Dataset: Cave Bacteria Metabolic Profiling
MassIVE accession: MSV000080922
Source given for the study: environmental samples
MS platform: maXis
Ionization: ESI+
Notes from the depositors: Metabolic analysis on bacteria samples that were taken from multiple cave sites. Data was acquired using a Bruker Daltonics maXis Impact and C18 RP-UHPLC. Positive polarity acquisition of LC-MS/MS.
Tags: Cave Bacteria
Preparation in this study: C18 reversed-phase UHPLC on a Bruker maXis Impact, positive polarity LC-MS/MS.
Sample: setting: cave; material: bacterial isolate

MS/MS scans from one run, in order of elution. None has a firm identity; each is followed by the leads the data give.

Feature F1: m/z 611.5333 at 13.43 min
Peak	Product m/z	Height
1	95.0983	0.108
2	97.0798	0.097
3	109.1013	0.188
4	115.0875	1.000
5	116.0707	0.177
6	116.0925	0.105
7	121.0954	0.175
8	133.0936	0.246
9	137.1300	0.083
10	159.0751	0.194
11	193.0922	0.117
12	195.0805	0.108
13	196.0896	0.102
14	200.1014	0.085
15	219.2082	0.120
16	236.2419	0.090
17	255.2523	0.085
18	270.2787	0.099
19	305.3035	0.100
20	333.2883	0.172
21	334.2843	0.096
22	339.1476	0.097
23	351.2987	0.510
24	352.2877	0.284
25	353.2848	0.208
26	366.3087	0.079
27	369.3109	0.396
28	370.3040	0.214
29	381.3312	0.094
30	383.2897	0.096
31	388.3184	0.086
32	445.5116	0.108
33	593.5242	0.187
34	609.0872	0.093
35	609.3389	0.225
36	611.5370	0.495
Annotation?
Tentatively NAOrn 15:0/16:0, CCCCCCCCCCCCCCC(=O)OC(CCCCCCCC)CCCCCCC(=O)NC(CCCN)C(=O)O or a related isomer (C36H70N2O5, [M+H]+). Likely class: Carboxylic acids and derivatives.
Ranked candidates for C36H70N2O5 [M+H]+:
5-amino-2-(7-henicosanoyloxydecanoylamino)pentanoic acid, CCCCCCCCCCCCCCCCCCCCC(=O)OC(CCC)CCCCCC(=O)NC(CCCN)C(=O)O, p=0.04
NAOrn 15:0/16:0, CCCCCCCCCCCCCCC(=O)OC(CCCCCCCC)CCCCCCC(=O)NC(CCCN)C(=O)O, p=0.04
5-amino-2-(9-dodecanoyloxynonadecanoylamino)pentanoic acid, CCCCCCCCCCCC(=O)OC(CCCCCCCCCC)CCCCCCCC(=O)NC(CCCN)C(=O)O, p=0.03
not listed, p=0.89
Peaks:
109.1013: C8H13+
115.0875: C5H11N2O+
116.0707: C5H10NO2+
121.0954: C4H13N2O2+
159.0751: C6H11N2O3+
195.0805: C14H11O+
219.2082: C11H27N2O2+
270.2787: C17H36NO+
333.2883: C21H37N2O+
351.2987: C21H39N2O2+
352.2877: C21H38NO3+
369.3109: C21H41N2O3+
383.2897: C21H39N2O4+
593.5242: C36H69N2O4+ (H2O lost)
611.5370: C36H71N2O5+ precursor

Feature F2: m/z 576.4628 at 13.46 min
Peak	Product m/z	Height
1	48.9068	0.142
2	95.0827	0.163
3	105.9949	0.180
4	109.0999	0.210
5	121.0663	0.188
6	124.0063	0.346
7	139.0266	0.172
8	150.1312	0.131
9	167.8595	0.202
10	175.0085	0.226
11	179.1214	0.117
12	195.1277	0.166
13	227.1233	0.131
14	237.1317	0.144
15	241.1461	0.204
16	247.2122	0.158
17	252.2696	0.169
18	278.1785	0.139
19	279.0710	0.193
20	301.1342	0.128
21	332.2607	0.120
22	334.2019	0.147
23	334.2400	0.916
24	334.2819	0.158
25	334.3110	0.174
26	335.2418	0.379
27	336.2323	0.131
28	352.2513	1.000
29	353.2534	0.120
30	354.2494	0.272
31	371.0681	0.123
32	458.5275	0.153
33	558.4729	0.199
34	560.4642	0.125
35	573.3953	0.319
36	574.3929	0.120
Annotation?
Tentatively Sulfobacin B, CC(C)CCCCCCCCCCCC(=O)NC(CS(=O)(=O)O)C(O)CCCCCCCCCCCC(C)C or a related isomer (C32H65NO5S, [M+H]+).

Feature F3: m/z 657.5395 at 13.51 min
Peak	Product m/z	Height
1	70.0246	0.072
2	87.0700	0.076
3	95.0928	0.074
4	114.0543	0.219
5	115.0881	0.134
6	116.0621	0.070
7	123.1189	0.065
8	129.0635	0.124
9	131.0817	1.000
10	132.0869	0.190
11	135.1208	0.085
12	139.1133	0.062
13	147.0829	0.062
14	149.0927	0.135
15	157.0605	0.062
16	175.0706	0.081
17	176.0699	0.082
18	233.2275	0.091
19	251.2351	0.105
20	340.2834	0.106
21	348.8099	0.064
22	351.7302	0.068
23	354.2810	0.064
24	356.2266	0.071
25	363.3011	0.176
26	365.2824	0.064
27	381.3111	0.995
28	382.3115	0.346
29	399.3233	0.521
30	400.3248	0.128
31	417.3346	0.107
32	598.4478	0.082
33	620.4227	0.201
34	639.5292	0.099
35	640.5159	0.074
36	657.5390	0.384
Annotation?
Best ion formula, uncertain: C37H73N2O7+.
Peaks:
114.0543: C5H8NO2+
115.0881: C5H11N2O+
131.0817: C5H11N2O2+
139.1133: C9H15O+
149.0927: C5H13N2O3+
157.0605: C6H9N2O3+
175.0706: C6H11N2O4+
176.0699: C10H10NO2+
233.2275: C17H29+
251.2351: C17H31O+
340.2834: C20H38NO3+
354.2810: C24H36NO+
381.3111: C22H41N2O3+
399.3233: C22H43N2O4+
417.3346: C22H45N2O5+
639.5292: C37H71N2O6+ (H2O lost)
640.5159: C37H70NO7+ (NH3 lost)
657.5390: C37H73N2O7+ precursor
